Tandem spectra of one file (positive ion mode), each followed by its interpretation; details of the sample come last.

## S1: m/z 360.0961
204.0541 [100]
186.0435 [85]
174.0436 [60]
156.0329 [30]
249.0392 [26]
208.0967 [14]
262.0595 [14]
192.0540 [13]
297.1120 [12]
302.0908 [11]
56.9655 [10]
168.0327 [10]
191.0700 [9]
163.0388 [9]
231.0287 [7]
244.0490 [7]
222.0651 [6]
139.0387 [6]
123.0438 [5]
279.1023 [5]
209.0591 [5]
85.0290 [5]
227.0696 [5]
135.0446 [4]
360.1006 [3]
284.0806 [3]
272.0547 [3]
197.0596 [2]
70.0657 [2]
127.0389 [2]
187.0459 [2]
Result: By mass alone: 139.0387 C7H7O3+, 123.0438 C7H7O2+. Formula: undetermined. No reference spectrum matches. Energy setting: 27.5.

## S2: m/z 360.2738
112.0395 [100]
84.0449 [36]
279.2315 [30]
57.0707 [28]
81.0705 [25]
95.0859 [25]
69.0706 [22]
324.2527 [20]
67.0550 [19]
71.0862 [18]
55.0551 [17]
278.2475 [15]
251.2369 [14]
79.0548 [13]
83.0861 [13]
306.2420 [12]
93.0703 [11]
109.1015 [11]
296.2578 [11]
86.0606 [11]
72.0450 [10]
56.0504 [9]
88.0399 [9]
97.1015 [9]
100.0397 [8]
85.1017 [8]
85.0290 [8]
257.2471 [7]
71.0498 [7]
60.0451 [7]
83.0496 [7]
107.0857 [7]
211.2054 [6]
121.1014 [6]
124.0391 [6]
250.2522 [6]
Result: Ion C19H38NO5+, likely [M+H]+ of C19H37NO5; structure open. Confidence 0.84. Energy setting: 27.5.
Assigned peaks: 55.0551: C4H7+ | 56.0504: C3H6N+ | 57.0707: C4H9+ | 60.0451: C2H6NO+ | 67.0550: C5H7+ | 69.0706: C5H9+ | 71.0498: C4H7O+ | 71.0862: C5H11+ | 72.0450: C3H6NO+ | 79.0548: C6H7+ | 81.0705: C6H9+ | 83.0496: C5H7O+ | 83.0861: C6H11+ | 84.0449: C4H6NO+ | 85.0290: C4H5O2+ | 85.1017: C6H13+ | 86.0606: C4H8NO+ | 88.0399: C3H6NO2+ | 93.0703: C7H9+ | 95.0859: C7H11+ | 97.1015: C7H13+ | 100.0397: C4H6NO2+ | 107.0857: C8H11+ | 109.1015: C8H13+ | 112.0395: C5H6NO2+ | 121.1014: C9H13+ | 124.0391: C6H6NO2+ | 211.2054: C14H27O+ | 250.2522: C17H32N+ | 251.2369: C17H31O+ | 257.2471: C16H33O2+ | 278.2475: C18H32NO+ | 279.2315: C18H31O2+ | 296.2578: C18H34NO2+ | 306.2420: C19H32NO2+ | 324.2527: C19H34NO3+

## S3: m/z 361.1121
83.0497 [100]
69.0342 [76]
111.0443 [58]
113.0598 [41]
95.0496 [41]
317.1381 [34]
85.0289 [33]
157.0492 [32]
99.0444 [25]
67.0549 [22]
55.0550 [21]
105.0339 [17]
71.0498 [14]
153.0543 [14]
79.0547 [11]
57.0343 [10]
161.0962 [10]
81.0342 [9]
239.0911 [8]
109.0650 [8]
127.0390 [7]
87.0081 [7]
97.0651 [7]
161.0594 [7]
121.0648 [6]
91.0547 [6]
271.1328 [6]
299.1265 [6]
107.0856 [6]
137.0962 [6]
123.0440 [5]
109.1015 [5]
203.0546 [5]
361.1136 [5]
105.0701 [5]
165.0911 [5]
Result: Ion formula probably C15H21O10+. Confidence 0.70. Energy setting: 27.5.
Assigned peaks: 55.0550: C4H7+ | 57.0343: C3H5O+ | 67.0549: C5H7+ | 69.0342: C4H5O+ | 71.0498: C4H7O+ | 79.0547: C6H7+ | 81.0342: C5H5O+ | 83.0497: C5H7O+ | 85.0289: C4H5O2+ | 87.0081: C3H3O3+ | 91.0547: C7H7+ | 95.0496: C6H7O+ | 97.0651: C6H9O+ | 99.0444: C5H7O2+ | 105.0339: C7H5O+ | 105.0701: C8H9+ | 107.0856: C8H11+ | 109.0650: C7H9O+ | 109.1015: C8H13+ | 111.0443: C6H7O2+ | 113.0598: C6H9O2+ | 121.0648: C8H9O+ | 123.0440: C7H7O2+ | 127.0390: C6H7O3+ | 137.0962: C9H13O+ | 153.0543: C8H9O3+ | 157.0492: C7H9O4+ | 161.0594: C10H9O2+ | 161.0962: C11H13O+ | 165.0911: C10H13O2+ | 203.0546: C8H11O6+ | 239.0911: C12H15O5+ | 361.1136: precursor

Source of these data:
Source given for the study: Dioscorea bulbifera
Instrument: Q Exactive
Project: Reference metabolome of Dioscorea bulbifera, several tissues, redundant spectra removed
